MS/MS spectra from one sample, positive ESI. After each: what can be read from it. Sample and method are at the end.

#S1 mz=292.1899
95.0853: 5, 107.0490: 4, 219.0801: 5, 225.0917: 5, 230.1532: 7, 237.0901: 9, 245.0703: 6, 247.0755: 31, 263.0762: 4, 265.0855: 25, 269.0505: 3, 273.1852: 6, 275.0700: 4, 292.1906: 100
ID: Small ions: 107.0490 C7H7O+, 95.0853 C7H11+. Retention 194 s.

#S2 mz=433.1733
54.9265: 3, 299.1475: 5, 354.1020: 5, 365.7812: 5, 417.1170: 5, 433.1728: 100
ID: Ion formula probably C23H26N2NaO5+. This scan alone may not settle the call. Retention 216 s.

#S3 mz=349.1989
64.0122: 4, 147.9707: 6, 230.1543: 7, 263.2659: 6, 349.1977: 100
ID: Ion formula probably C18H30NaO5+. Another ion of the same compound would help confirm this. Retention 212 s.

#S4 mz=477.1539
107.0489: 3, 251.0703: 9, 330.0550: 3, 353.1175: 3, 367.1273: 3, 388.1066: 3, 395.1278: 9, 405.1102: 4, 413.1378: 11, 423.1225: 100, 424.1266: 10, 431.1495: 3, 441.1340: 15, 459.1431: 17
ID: C27H25O8+; most likely C27H24O8 as [M+H]+. No structure assigned. Retention 215 s.
Assigned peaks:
- 251.0703: C16H11O3+
- 395.1278: C26H19O4+ loss of CH6O4
- 413.1378: C26H21O5+ loss of CH2O2 + H2O
- 423.1225: C27H19O5+ loss of 3 H2O
- 441.1340: C27H21O6+ loss of 2 H2O
- 459.1431: C27H23O7+ loss of H2O

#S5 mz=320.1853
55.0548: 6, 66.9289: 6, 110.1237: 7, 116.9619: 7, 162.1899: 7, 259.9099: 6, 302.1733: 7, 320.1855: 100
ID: Ion formula probably C18H26NO4+. This scan alone may not settle the call. Retention 186 s.

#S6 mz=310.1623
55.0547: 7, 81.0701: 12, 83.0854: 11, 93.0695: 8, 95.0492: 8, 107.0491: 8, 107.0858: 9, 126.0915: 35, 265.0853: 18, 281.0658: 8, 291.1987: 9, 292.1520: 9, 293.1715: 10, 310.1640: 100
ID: Precursor loses H2O to 292.1520. Small ions: 126.0915 C7H12NO+, 107.0858 C8H11+, 107.0491 C7H7O+, 95.0492 C6H7O+, 93.0695 C7H9+, 83.0854 C6H11+, 81.0701 C6H9+, 55.0547 C4H7+. Retention 184 s.

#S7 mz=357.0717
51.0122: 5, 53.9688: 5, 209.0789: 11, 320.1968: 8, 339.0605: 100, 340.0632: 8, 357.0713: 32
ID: Ranked ion formulas (unconfirmed): C14H19ClNaO7+, score 0.25. Precursor loses H2O to 339.0605. Retention 205 s.

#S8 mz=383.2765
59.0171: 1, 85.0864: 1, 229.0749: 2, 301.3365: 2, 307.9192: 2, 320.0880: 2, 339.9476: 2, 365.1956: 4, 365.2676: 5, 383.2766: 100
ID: Ion formula probably C20H40NaO5+. This scan alone may not settle the call. Retention 218 s.

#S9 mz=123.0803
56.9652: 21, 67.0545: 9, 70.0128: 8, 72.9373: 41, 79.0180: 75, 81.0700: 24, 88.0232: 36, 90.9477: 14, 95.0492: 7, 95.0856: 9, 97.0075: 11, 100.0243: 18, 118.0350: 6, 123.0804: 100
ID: C8H11O+; most likely C8H10O as [M+H]+. No structure assigned. Retention 217 s.

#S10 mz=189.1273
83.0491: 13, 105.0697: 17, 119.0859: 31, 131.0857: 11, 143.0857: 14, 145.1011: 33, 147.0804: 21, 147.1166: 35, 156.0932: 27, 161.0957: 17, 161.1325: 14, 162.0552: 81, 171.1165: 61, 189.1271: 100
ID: Composition C13H17O+; not identified further. Retention 186 s.
Assigned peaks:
- 83.0491: C5H7O+ loss of C8H10
- 105.0697: C8H9+ loss of C5H8O
- 119.0859: C9H11+ loss of C4H6O
- 131.0857: C10H11+ loss of C3H6O
- 143.0857: C11H11+ loss of C2H6O
- 145.1011: C11H13+ loss of C2H4O
- 147.0804: C10H11O+ loss of C3H6
- 147.1166: C11H15+ loss of C2H2O
- 156.0932: C12H12+•
- 161.0957: C11H13O+ loss of C2H4
- 161.1325: C12H17+ loss of CO
- 171.1165: C13H15+ loss of H2O
- 189.1271: precursor

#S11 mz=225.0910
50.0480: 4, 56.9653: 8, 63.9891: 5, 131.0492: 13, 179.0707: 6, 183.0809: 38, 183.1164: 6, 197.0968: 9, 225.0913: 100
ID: C15H13O2+; most likely C15H12O2 as [M+H]+. No structure assigned. Retention 199 s.
Assigned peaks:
- 131.0492: C9H7O+ loss of C6H6O
- 183.0809: C13H11O+ loss of C2H2O
- 197.0968: C14H13O+ loss of CO
- 225.0913: precursor
Structure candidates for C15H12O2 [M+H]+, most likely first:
- Flavanone, O=C1CC(c2ccccc2)Oc2ccccc21, p=6%
- 4-phenyl-3,4-dihydrochromen-2-one, O=C1CC(c2ccccc2)c2ccccc2O1, p=5%
- not listed, p=89%

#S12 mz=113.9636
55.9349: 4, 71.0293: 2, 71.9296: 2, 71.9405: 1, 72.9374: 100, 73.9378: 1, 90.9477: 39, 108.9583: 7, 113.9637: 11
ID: Probably not a sample metabolite as such: iron adduct ion, FeC2H4NO+. Retention 219 s.

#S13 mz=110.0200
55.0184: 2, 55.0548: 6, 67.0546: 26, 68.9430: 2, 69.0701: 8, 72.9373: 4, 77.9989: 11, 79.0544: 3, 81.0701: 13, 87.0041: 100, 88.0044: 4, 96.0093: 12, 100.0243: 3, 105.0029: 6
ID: Probably not a sample metabolite as such: magnesium adduct ion, MgC2H4N3O+. This scan alone may not settle the call. Retention 213 s.

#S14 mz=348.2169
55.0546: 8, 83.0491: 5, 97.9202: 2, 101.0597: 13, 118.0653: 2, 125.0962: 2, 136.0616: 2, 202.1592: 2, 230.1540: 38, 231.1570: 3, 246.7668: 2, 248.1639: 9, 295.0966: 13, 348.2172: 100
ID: Ion formula probably C20H30NO4+. Retention 210 s.
Assigned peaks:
- 55.0546: C4H7+
- 83.0491: C5H7O+
- 101.0597: C5H9O2+
- 118.0653: C8H8N+
- 125.0962: C8H13O+
- 202.1592: C14H20N+ loss of C6H10O4
- 230.1540: C15H20NO+ loss of C5H10O3
- 248.1639: C15H22NO2+ loss of C5H8O2
- 348.2172: precursor
Structure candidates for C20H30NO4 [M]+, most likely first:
- O=C(O)CCCCCCCC=Cc1cccc[n+]1CCCCC(=O)O (in silico), p=13%
- O=C(O)CCCCCCCC=Cc1ccc[n+](CCCCC(=O)O)c1 (in silico), p=4%
- not listed, p=83%

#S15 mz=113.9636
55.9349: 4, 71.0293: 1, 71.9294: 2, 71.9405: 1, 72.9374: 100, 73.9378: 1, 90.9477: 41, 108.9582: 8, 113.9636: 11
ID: Probably not a sample metabolite as such: iron adduct ion, FeC2H4NO+. Retention 188 s.

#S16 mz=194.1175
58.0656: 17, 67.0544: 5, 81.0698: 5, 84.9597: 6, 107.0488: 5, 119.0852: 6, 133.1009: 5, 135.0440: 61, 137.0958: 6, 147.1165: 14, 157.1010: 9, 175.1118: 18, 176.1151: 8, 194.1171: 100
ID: C11H16NO2+; most likely C11H15NO2 as [M+H]+. No structure assigned. Retention 188 s.
Assigned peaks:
- 58.0656: C3H8N+ loss of C8H8O2
- 67.0544: C5H7+ loss of C6H9NO2
- 81.0698: C6H9+ loss of C5H7NO2
- 107.0488: C7H7O+ loss of C4H9NO
- 119.0852: C9H11+ loss of C2H5NO2
- 133.1009: C10H13+ loss of CH3NO2
- 135.0440: C8H7O2+ loss of C3H9N
- 137.0958: C9H13O+ loss of C2H3NO
- 194.1171: precursor

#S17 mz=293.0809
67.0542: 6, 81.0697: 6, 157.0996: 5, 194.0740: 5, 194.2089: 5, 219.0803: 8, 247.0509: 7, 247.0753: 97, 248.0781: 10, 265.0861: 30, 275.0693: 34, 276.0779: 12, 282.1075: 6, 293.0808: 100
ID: C18H13O4+; most likely C18H12O4 as [M+H]+. No structure assigned. Retention 187 s.
Assigned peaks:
- 219.0803: C16H11O+ loss of C2H2O3
- 247.0753: C17H11O2+ loss of CH2O2
- 265.0861: C17H13O3+ loss of CO
- 276.0779: C18H12O3+•
- 293.0808: precursor
Structure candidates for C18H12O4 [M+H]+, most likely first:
- Polyporic acid, O=C1C(O)=C(c2ccccc2)C(=O)C(O)=C1c1ccccc1, p=46%
- Tanshinol A, Cc1coc2c1C(=O)C(=O)c1c-2ccc2c(CO)cccc12, p=16%
- 2,3-dihydroxy-2,3-dihydrochrysene-1,4-dione, O=C1c2ccc3c(ccc4ccccc43)c2C(=O)C(O)C1O, p=5%
- not listed, p=33%

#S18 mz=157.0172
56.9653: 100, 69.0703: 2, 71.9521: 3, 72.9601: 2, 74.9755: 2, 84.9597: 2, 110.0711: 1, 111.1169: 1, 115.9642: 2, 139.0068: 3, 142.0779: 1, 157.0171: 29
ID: Reads as inorganic or metal-containing ion. Retention 193 s.

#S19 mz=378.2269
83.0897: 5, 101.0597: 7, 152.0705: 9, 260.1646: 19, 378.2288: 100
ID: Ion formula probably C21H32NO5+. Retention 189 s.
Assigned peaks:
- 101.0597: C5H9O2+
- 152.0705: C8H10NO2+
- 260.1646: C16H22NO2+ loss of C5H10O3
- 378.2288: precursor
Structure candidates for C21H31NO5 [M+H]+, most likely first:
- CN(CC(O)c1ccc(OC(=O)C2CCCCC2)cc1)C(=O)OC(C)(C)C, p=27%
- not listed, p=73%

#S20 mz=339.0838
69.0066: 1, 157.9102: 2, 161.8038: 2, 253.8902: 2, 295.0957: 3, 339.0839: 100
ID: Ion formula probably C17H16NaO6+. Retention 191 s.

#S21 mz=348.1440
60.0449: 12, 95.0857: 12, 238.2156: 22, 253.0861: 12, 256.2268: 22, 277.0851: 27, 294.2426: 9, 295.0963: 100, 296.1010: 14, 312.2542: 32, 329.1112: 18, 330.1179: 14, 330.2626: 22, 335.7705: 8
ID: C18H22NO6+; most likely C18H18O6 as [M+NH4]+. No structure assigned. Retention 189 s.
Assigned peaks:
- 95.0857: C7H11+
- 253.0861: C16H13O3+ loss of C2H9NO3
- 277.0851: C18H13O3+ loss of H9NO3
- 295.0963: C18H15O4+ loss of 2 H2O + NH3
Structure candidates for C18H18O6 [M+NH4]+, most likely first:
- O=C(O)CCc1ccc(O)c(-c2cc(CCC(=O)O)ccc2O)c1, p=12%
- not listed, p=88%

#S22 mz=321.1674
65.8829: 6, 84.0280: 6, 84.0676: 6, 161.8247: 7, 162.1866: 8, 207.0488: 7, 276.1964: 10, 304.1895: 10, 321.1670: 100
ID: Ion formula probably C16H26NaO5+. This scan alone may not settle the call. Retention 199 s.

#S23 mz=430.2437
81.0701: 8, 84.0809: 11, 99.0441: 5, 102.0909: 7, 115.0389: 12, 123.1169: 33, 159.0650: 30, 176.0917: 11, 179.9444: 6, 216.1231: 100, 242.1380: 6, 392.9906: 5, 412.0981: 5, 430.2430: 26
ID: [M+H]+ of C21H35NO8, probably COC(=O)CCC(=O)OCCN1C(C)(C)CC(OC(=O)CCC(=O)OC)CC1(C)C. Class: Carboxylic acids and derivatives. Retention 185 s.
Assigned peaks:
- 81.0701: C6H9+
- 84.0809: C5H10N+ tetrahydropyridinium (piperidine type)
- 99.0441: C5H7O2+
- 102.0909: C5H12NO+
- 115.0389: C5H7O3+
- 123.1169: C9H15+
- 159.0650: C7H11O4+
- 176.0917: C7H14NO4+
- 216.1231: C10H18NO4+
- 242.1380: C12H20NO4+ loss of C9H16O4
- 430.2430: precursor
Structure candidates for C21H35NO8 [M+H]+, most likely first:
- COC(=O)CCC(=O)OCCN1C(C)(C)CC(OC(=O)CCC(=O)OC)CC1(C)C, p=77%
- not listed, p=23%

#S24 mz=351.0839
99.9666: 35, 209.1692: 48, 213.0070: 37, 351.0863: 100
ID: Ion formula probably C18H16NaO6+. This scan alone may not settle the call. Retention 186 s.

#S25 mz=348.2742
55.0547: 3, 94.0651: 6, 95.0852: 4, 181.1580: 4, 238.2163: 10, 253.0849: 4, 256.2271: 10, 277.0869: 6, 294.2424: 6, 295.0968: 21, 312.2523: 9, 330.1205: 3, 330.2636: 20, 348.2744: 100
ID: C18H38NO5+; most likely C18H37NO5 as [M+H]+. No structure assigned. Retention 190 s.
Assigned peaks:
- 55.0547: C4H7+
- 94.0651: C6H8N+
- 95.0852: C7H11+
- 181.1580: C12H21O+ loss of C6H17NO4
- 238.2163: C15H28NO+ loss of C3H10O4
- 256.2271: C15H30NO2+ loss of C3H8O3
- 294.2424: C18H32NO2+ loss of 3 H2O
- 330.2636: C18H36NO4+ loss of H2O
- 348.2744: precursor
Structure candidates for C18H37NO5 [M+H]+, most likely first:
- OCCCCCCCCCCCCC(O)C1NC(CO)C(O)C1O, p=18%
- Broussonetine M, OCCCC(O)CCCCCCCCCC1NC(CO)C(O)C1O, p=13%
- OCCCCC(O)CCCCCCCCC1NC(CO)C(O)C1O, p=8%
- not listed, p=61%

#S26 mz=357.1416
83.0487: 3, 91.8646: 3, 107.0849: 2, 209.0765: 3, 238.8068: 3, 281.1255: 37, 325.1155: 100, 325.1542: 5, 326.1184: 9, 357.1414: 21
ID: C17H22N2NaO5+; most likely C17H22N2O5 as [M+Na]+. No structure assigned. Class: Carboxylic acids and derivatives. Retention 215 s.
Assigned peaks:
- 281.1255: C15H18N2NaO2+ loss of C2H4O3
- 325.1155: C16H18N2NaO4+ loss of CH4O
- 357.1414: precursor

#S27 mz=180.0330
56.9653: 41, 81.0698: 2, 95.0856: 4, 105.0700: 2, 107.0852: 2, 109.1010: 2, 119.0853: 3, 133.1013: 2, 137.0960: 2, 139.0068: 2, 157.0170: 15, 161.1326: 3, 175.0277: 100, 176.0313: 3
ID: Probably not a sample metabolite as such: calcium adduct ion, CaC7H10NO2+. Retention 194 s.

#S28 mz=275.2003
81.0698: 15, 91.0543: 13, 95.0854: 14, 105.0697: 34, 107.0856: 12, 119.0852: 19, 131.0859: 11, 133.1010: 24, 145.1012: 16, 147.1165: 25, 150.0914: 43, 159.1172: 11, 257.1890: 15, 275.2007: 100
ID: Composition C18H27O2+; not identified further. Retention 218 s.
Assigned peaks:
- 81.0698: C6H9+ loss of C12H18O2
- 91.0543: C7H7+ loss of C11H20O2
- 95.0854: C7H11+ loss of C11H16O2
- 105.0697: C8H9+ loss of C10H18O2
- 107.0856: C8H11+ loss of C10H16O2
- 119.0852: C9H11+ loss of C9H16O2
- 131.0859: C10H11+ loss of C8H16O2
- 133.1010: C10H13+ loss of C8H14O2
- 145.1012: C11H13+ loss of C7H14O2
- 147.1165: C11H15+ loss of C7H12O2
- 159.1172: C12H15+ loss of C6H12O2
- 275.2007: precursor

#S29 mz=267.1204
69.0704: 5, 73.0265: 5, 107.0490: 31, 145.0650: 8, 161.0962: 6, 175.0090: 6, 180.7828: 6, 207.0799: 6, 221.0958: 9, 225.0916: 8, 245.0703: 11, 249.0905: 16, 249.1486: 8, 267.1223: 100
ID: Small ions: 69.0704 C5H9+. Retention 197 s.

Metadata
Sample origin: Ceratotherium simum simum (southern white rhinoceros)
Mass spectrometer: Q Exactive
Sex: female
Setting: zoo
Latitude and longitude as deposited: 32.88 N, 117.23 W
Method: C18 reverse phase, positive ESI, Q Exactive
Extract: methanol-water (1:1)
Health: healthy
Material: feces
Study: SD Zoo - Rhino fecal samples 2019
